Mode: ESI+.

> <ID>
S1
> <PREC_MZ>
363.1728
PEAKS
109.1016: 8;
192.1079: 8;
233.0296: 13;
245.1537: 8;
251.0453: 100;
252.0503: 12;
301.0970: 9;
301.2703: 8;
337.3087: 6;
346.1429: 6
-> Formula candidates: C22H23N2O3+ (score 0.16, explains 51%). By mass alone: 109.1016 C8H13+. Observed at 177 s.

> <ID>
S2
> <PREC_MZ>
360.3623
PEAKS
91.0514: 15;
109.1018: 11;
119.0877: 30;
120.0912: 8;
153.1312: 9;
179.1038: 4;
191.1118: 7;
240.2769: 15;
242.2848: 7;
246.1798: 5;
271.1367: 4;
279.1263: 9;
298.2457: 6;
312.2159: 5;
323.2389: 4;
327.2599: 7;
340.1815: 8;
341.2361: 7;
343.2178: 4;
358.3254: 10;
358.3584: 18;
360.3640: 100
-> Ion formula probably C25H46N+. Observed at 165 s.

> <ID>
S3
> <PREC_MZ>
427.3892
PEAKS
324.3270: 100 C21H42NO+;
325.3264: 12;
427.3859: 17 C25H51N2O3+ (precursor)
-> Tentatively carboxymethyl-dimethyl-[3-(octadecanoylamino)propyl]azanium, CCCCCCCCCCCCCCCCCC(=O)NCCC[N+](C)(C)CC(=O)[O-] or a related isomer (C25H50N2O3, [M+H]+). Confidence 0.69. Observed at 172 s.
Chance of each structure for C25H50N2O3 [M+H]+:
  0.69 carboxymethyl-dimethyl-[3-(octadecanoylamino)propyl]azanium, CCCCCCCCCCCCCCCCCC(=O)NCCC[N+](C)(C)CC(=O)[O-]
  0.06 CC(C)CCCCCCCCCCCCCCC(=O)NCCC[N+](C)(C)CC(=O)[O-]
  0.25 not listed

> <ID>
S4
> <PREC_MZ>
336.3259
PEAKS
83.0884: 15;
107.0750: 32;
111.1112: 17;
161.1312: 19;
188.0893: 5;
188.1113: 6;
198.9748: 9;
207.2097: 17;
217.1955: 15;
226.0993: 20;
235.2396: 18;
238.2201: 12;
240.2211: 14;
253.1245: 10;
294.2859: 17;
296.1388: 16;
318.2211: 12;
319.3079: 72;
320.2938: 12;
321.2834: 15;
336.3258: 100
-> Ion formula probably C22H42NO+. A better scan would help confirm this. Much of the strong signal is not assigned to this ion. Observed at 177 s.

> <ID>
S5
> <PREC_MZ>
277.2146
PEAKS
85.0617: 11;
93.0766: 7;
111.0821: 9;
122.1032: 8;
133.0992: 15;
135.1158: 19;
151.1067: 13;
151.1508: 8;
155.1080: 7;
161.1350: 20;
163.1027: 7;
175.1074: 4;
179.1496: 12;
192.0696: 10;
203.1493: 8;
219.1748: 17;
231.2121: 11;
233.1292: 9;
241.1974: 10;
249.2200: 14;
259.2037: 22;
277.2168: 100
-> Losses from the precursor: H2O to 259.2037, CO to 249.2200. Observed at 166 s.

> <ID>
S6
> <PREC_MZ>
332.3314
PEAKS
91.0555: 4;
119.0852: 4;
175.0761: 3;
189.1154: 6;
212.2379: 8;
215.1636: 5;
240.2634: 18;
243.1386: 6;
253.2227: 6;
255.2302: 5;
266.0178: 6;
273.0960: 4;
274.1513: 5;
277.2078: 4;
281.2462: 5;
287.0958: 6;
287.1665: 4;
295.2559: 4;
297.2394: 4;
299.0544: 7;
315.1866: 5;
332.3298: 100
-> Ion formula probably C23H42N+. Observed at 162 s.

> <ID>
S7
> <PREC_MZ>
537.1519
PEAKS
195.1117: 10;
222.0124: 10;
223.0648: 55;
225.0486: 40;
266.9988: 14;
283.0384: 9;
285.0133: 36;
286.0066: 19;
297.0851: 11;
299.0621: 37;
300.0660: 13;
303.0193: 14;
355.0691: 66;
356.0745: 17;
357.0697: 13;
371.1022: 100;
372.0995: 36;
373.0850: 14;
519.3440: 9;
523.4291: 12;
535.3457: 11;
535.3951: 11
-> Reads as siloxane background ion. Confidence 0.95. Observed at 186 s.

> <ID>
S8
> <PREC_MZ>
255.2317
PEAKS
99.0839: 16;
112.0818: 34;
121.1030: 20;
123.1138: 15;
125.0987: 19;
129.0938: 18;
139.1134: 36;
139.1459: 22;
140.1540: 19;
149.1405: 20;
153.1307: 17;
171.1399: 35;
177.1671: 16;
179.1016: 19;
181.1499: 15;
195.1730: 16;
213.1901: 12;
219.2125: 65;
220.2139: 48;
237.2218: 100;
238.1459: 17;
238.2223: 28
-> Losses from the precursor: H2O to 237.2218. Observed at 162 s.

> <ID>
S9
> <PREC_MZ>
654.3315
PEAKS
115.0722: 5;
170.1203: 5;
175.1379: 5;
187.0975: 5 C9H15O4+;
189.1180: 5;
227.0448: 6 C10H12O4P+;
309.1718: 6;
311.1448: 5 C23H19O+;
337.0245: 26;
367.2567: 5;
393.1004: 11 C19H23O5P2+;
394.0891: 5;
525.1813: 15 C25H35O8P2+;
526.1794: 7;
581.2434: 71 C29H43O8P2+ (C4H11N lost);
582.2441: 15;
583.2593: 5 C29H45O8P2+ (C4H9N lost);
587.4554: 5;
637.3027: 100 C33H51O8P2+ (NH3 lost);
638.3069: 40;
639.2983: 9;
651.4717: 6
-> Ion formula probably C33H54NO8P2+. The call may need more than this one scan. Confidence 0.66. Observed at 181 s.
Chance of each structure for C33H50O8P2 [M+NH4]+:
  0.34 CC(C)(C)c1ccc(OP2(=O)OCC3(CO2)COP(=O)(Oc2ccc(C(C)(C)C)cc2C(C)(C)C)OC3)c(C(C)(C)C)c1
  0.66 not listed

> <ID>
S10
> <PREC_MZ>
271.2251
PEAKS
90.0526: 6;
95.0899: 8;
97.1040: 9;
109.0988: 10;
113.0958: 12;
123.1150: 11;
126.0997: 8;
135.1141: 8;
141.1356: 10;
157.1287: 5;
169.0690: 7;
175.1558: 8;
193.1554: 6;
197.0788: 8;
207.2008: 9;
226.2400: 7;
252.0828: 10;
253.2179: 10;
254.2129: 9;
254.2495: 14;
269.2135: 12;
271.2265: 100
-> Composition C16H31O3+; not identified further. A better scan would help confirm this. Observed at 164 s.

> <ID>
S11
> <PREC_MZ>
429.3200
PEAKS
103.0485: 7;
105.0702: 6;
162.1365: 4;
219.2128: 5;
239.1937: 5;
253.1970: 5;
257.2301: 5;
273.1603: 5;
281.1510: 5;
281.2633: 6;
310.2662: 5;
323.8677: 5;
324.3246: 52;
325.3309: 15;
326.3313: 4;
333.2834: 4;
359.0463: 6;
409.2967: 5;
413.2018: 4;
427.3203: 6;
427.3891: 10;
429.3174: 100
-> Ion formula probably C22H46NaO6+. Another ion of the same compound would help confirm this. Observed at 175 s.

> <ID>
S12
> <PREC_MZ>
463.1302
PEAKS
167.0570: 11;
207.0330: 12;
209.0149: 4;
223.0629: 100;
224.0636: 18;
225.0439: 37;
226.0450: 8;
227.0297: 5;
266.9998: 6;
281.0528: 8;
283.0294: 11;
285.0119: 8;
297.0826: 64;
298.0822: 14 C18H11F3N+;
299.0631: 85;
300.0630: 14;
301.0615: 10;
355.0728: 15;
356.0762: 6;
371.1020: 25;
372.1029: 14 C21H17F3NS+ (C2H5NO3 lost);
373.0963: 4
-> Ion formula probably C23H22F3N2O3S+. Confidence 0.80. Observed at 175 s.

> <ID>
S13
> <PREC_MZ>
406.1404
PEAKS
149.0424: 19 C9H9S+;
151.1487: 5 C11H19+;
167.0569: 31 C9H8N2Na+;
168.0570: 5 C5H11N3NaS+;
168.1117: 6;
207.0319: 10 C7H11O5S+;
223.0648: 100 C8H15O5S+;
224.0613: 13;
225.0449: 38 C11H10N2NaS+;
226.0467: 12;
227.0453: 10;
272.2504: 5;
281.0551: 24 C10H14N2NaO4S+;
285.0129: 8;
297.0834: 24;
298.0992: 5;
299.0596: 19;
300.0592: 11;
301.0461: 8;
329.2808: 5;
386.2571: 5;
389.2821: 5
-> [M+Na]+ of C17H25N3O5S; best candidate, uncertain: Veralipride, C=CCN1CCCC1CNC(=O)c1cc(S(N)(=O)=O)cc(OC)c1OC. Likely class: Benzene and substituted derivatives. Confidence 0.58. Observed at 168 s.
Chance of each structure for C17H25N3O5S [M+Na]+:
  0.58 Veralipride, C=CCN1CCCC1CNC(=O)c1cc(S(N)(=O)=O)cc(OC)c1OC
  0.42 not listed

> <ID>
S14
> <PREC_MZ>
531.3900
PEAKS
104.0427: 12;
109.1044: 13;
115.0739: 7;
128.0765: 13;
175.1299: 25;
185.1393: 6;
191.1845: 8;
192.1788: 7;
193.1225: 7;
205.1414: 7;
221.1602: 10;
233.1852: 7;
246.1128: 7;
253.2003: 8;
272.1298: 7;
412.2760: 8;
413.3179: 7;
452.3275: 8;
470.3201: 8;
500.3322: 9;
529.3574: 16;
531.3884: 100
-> No annotation. Observed at 178 s.

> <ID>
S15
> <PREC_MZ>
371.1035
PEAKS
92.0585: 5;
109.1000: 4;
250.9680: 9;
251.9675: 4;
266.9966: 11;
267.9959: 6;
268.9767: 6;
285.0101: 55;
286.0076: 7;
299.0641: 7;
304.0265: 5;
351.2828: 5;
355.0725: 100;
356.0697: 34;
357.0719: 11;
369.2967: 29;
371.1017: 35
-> Reads as siloxane background ion. Confidence 0.95. Observed at 185 s.

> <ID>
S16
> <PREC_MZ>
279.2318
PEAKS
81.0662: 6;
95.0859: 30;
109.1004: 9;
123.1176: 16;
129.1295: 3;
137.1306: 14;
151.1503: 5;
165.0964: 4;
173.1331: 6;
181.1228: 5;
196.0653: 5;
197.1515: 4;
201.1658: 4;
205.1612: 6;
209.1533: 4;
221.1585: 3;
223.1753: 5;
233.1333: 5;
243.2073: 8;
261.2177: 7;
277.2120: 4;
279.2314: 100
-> Composition C18H31O2+; not identified further. A better scan would help confirm this. Observed at 164 s.

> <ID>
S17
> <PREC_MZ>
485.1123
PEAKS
109.1004: 5 C8H13+;
113.0631: 5;
124.0875: 6;
126.0858: 6;
163.1156: 5;
168.0506: 7;
176.1535: 5;
195.1367: 5;
224.0609: 6;
225.0668: 10;
226.0618: 5 C15H9NNa+;
228.0448: 5;
243.1412: 7;
291.2275: 8;
299.0564: 7;
299.0831: 10;
301.0593: 7;
358.0640: 6;
422.3696: 7;
465.3872: 10;
483.2899: 5;
485.1139: 100 C23H21F3N2NaO3S+ (precursor)
-> Ion formula probably C23H21F3N2NaO3S+. Another ion of the same compound would help confirm this. Confidence 0.79. Observed at 176 s.

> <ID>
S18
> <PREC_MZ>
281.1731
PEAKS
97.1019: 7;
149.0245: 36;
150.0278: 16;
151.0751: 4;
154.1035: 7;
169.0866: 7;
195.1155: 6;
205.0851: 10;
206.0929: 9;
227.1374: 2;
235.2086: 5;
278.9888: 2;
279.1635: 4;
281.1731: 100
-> Ion formula probably C14H26NaO4+. Another ion of the same compound would help confirm this. Observed at 168 s.

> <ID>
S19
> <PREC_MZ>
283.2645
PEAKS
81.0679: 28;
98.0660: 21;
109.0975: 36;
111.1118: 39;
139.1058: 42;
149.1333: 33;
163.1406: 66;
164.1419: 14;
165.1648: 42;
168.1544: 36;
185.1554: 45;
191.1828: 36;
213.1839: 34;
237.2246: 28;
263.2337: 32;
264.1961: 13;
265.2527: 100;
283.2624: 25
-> Composition C18H35O2+; not identified further. A better scan would help confirm this. Observed at 171 s.

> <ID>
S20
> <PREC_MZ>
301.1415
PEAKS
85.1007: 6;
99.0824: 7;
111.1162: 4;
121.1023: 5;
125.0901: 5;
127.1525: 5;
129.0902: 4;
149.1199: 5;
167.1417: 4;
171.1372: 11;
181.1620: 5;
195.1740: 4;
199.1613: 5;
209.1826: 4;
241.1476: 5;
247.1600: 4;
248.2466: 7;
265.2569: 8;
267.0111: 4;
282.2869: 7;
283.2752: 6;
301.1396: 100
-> Composition C16H22NaO4+; not identified further. Another ion of the same compound would help confirm this. Observed at 170 s.

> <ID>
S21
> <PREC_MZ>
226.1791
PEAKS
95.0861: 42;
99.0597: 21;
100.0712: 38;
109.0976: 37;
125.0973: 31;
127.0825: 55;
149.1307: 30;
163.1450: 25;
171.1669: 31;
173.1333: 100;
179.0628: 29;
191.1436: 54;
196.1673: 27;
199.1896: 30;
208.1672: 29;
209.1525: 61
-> Losses from the precursor: NH3 to 209.1525, CH2O to 196.1673. By mass alone: 95.0861 C7H11+. Observed at 188 s.

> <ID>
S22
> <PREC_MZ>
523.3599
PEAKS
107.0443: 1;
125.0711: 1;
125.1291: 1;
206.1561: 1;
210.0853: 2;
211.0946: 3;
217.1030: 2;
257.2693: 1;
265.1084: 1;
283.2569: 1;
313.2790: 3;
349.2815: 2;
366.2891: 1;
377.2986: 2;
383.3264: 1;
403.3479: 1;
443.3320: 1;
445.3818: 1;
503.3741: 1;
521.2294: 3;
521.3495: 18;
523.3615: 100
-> Ion formula probably C28H52NaO7+. A better scan would help confirm this. Observed at 189 s.

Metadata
Acquired on: maXis
This injection: run type: blank
Data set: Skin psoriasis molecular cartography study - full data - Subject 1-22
